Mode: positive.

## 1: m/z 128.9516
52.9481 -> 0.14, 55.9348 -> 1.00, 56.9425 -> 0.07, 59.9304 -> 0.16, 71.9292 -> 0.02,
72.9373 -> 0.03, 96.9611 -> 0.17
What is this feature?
Likely inorganic or metal-containing ion.

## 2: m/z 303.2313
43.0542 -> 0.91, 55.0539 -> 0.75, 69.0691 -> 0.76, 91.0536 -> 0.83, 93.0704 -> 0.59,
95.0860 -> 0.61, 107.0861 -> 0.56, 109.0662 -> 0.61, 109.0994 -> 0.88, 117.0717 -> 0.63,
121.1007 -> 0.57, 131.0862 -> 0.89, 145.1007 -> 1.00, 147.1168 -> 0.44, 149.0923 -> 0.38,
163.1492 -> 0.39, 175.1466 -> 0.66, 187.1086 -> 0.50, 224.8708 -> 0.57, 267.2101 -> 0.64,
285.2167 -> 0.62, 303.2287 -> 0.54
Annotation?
Neutral losses: 2 H2O to 267.2101. By mass alone: 147.1168 C11H15+, 145.1007 C11H13+, 121.1007 C9H13+, 107.0861 C8H11+, 95.0860 C7H11+, 93.0704 C7H9+, 91.0536 C7H7+, 69.0691 C5H9+, 55.0539 C4H7+, 43.0542 C3H7+. Often a marker: 91.0536 (benzyl or tropylium); isomers are possible.

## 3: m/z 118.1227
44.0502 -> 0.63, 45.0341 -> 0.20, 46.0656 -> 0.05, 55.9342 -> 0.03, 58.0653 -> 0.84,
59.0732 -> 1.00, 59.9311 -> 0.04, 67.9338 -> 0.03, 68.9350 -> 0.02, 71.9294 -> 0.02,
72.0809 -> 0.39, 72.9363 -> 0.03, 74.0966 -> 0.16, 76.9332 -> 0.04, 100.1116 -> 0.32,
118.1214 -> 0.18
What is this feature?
[M+H]+ of C6H15NO, probably N,N-Diethylethanolamine, CCN(CC)CCO. Likely class: Organonitrogen compounds.
Peak assignments: m/z 44.0502 C2H6N+; m/z 45.0341 C2H5O+; m/z 46.0656 C2H8N+; m/z 58.0653 C3H8N+; m/z 72.0809 C4H10N+; m/z 74.0966 C4H12N+; m/z 100.1116 C6H14N+; m/z 118.1214 precursor
Candidates for C6H15NO [M+H]+, with the chance of each: N,N-Diethylethanolamine, CCN(CC)CCO (80%); other (20%)

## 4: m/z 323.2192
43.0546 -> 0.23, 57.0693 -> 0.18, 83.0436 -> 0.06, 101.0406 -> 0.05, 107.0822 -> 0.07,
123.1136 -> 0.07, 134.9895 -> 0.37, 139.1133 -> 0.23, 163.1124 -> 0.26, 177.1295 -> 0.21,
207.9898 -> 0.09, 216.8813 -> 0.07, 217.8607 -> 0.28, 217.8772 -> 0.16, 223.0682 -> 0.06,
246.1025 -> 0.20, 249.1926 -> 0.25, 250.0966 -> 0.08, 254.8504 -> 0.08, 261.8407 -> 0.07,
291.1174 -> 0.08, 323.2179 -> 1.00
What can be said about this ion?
By mass alone: 57.0693 C4H9+, 43.0546 C3H7+.

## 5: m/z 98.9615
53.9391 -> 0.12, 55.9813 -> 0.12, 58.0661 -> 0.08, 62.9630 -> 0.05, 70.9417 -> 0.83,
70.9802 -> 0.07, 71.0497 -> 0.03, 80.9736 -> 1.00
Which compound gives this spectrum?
Likely inorganic or metal-containing ion.

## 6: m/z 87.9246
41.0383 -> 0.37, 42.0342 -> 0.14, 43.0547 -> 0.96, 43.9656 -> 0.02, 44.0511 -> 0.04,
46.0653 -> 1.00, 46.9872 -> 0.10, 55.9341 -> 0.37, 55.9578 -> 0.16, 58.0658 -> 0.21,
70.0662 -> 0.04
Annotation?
No confident match or formula.

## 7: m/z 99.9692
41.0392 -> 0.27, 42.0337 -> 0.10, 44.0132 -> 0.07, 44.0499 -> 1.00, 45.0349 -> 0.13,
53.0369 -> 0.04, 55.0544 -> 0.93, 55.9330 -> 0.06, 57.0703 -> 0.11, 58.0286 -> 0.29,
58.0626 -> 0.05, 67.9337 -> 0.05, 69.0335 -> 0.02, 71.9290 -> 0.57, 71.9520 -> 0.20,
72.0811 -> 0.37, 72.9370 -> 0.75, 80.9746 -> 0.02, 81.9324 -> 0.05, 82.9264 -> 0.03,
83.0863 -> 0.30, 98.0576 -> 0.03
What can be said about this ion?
Unknown.

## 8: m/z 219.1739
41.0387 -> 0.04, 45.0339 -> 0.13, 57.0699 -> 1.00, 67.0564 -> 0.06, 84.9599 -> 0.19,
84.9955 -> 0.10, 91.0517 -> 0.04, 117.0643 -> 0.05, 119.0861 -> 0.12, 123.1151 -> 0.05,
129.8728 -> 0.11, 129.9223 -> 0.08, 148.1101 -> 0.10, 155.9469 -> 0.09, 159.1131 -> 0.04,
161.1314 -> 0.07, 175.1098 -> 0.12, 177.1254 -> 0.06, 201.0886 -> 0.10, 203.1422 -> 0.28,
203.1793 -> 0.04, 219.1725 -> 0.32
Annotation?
C15H23O+; most likely C15H22O as [M+H]+. No structure assigned.
Peak assignments: m/z 41.0387 C3H5+; m/z 45.0339 C2H5O+; m/z 57.0699 C4H9+; m/z 119.0861 C9H11+; m/z 161.1314 C12H17+; m/z 203.1422 C14H19O+; m/z 219.1725 precursor

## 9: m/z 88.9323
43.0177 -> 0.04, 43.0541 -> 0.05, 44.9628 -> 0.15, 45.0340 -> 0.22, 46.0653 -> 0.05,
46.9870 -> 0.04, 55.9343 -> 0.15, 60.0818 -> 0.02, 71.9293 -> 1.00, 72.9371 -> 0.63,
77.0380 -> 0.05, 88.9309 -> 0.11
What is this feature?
Likely inorganic or metal-containing ion.

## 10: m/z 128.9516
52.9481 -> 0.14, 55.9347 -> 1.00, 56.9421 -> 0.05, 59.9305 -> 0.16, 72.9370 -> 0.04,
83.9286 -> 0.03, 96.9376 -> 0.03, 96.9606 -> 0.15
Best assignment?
Likely inorganic or metal-containing ion.

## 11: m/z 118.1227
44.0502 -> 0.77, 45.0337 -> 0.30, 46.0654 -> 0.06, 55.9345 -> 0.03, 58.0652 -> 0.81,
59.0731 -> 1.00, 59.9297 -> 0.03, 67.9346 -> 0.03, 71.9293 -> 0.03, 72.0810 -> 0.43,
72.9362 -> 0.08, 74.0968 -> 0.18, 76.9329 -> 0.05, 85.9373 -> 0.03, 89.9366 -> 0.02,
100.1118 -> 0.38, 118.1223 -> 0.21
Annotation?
[M+H]+ of C6H15NO, probably N,N-Diethylethanolamine, CCN(CC)CCO.
Peak assignments: m/z 44.0502 C2H6N+; m/z 45.0337 C2H5O+; m/z 46.0654 C2H8N+; m/z 58.0652 C3H8N+; m/z 72.0810 C4H10N+; m/z 74.0968 C4H12N+; m/z 100.1118 C6H14N+; m/z 118.1223 precursor
Candidates for C6H15NO [M+H]+, with the chance of each: N,N-Diethylethanolamine, CCN(CC)CCO (80%); other (20%)

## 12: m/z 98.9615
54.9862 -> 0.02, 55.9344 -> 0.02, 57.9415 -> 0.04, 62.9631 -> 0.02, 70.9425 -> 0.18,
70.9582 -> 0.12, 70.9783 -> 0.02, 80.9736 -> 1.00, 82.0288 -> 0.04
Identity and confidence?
Likely inorganic or metal-containing ion.

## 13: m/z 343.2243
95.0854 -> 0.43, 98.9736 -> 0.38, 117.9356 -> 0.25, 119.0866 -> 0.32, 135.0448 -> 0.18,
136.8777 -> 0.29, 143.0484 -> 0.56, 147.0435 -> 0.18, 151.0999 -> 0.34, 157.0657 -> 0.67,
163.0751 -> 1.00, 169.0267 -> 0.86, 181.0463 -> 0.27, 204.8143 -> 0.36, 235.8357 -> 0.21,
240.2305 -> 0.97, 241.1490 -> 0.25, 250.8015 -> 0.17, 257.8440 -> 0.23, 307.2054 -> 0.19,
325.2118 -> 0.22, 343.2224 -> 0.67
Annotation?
Neutral losses: H2O to 325.2118. By mass alone: 95.0854 C7H11+.

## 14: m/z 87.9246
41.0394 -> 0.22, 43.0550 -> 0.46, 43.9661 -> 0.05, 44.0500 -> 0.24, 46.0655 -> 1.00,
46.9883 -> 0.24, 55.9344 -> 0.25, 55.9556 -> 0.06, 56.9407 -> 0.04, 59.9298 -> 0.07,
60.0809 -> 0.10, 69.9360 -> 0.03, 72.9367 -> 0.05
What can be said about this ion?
No confident match or formula.

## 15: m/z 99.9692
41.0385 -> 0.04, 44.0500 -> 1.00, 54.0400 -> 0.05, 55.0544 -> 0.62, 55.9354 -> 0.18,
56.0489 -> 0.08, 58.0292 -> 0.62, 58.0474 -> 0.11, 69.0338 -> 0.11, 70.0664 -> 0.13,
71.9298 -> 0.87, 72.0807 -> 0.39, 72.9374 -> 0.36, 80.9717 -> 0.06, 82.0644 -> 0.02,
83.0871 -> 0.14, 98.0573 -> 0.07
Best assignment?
No annotation.

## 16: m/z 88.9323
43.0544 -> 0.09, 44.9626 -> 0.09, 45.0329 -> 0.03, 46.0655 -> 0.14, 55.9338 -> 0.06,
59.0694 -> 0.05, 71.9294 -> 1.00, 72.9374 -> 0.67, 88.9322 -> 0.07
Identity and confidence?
Likely inorganic or metal-containing ion.

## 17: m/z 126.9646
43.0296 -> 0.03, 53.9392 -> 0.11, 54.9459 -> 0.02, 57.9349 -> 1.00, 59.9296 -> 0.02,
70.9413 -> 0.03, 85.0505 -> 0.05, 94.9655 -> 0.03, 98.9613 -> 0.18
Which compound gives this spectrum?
Likely inorganic or metal-containing ion.

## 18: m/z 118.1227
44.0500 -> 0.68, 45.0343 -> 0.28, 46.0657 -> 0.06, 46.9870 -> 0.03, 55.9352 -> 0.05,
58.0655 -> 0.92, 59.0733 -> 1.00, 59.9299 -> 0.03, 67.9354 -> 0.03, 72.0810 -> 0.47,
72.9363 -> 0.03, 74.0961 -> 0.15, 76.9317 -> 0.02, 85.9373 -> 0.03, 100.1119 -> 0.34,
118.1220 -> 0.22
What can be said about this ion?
[M+H]+ of C6H15NO, probably N,N-Diethylethanolamine, CCN(CC)CCO.
Peak assignments: m/z 44.0500 C2H6N+; m/z 45.0343 C2H5O+; m/z 46.0657 C2H8N+; m/z 58.0655 C3H8N+; m/z 72.0810 C4H10N+; m/z 74.0961 C4H12N+; m/z 100.1119 C6H14N+; m/z 118.1220 precursor
Candidates for C6H15NO [M+H]+, with the chance of each: N,N-Diethylethanolamine, CCN(CC)CCO (80%); other (20%)

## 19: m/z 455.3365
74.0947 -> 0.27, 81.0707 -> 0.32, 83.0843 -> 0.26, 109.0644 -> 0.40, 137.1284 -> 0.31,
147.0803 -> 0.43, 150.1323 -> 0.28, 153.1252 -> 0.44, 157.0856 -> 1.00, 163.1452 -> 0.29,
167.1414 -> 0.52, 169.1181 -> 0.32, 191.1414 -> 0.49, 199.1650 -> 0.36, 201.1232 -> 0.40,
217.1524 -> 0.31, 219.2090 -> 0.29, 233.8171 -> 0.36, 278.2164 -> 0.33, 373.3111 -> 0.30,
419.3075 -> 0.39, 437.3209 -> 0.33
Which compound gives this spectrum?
By mass alone: 157.0856 C8H13O3+, 83.0843 C6H11+.

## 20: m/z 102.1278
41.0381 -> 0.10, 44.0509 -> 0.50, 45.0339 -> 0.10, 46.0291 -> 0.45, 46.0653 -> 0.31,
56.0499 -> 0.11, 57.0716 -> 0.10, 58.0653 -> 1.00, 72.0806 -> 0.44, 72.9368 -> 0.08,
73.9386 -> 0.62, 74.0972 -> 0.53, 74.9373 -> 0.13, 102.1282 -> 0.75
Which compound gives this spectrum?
Neutral losses: C2H4 to 74.0972, C4H8 to 46.0653. By mass alone: 72.0806 C4H10N+, 58.0653 C3H8N+, 46.0653 C2H8N+.

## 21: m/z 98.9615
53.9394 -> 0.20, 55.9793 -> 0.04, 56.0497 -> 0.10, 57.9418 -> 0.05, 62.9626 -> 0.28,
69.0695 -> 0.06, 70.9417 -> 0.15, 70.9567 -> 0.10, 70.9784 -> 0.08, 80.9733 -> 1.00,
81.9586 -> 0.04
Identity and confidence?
Likely inorganic or metal-containing ion.

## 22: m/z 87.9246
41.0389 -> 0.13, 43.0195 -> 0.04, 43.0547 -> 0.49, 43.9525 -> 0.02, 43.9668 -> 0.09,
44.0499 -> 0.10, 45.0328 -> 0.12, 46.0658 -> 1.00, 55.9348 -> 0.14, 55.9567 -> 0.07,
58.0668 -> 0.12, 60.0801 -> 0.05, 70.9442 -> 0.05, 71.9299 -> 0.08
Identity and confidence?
Unknown.

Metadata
Organism: Homo sapiens
MS platform: 6545 Q-TOF LC/MS
Dataset: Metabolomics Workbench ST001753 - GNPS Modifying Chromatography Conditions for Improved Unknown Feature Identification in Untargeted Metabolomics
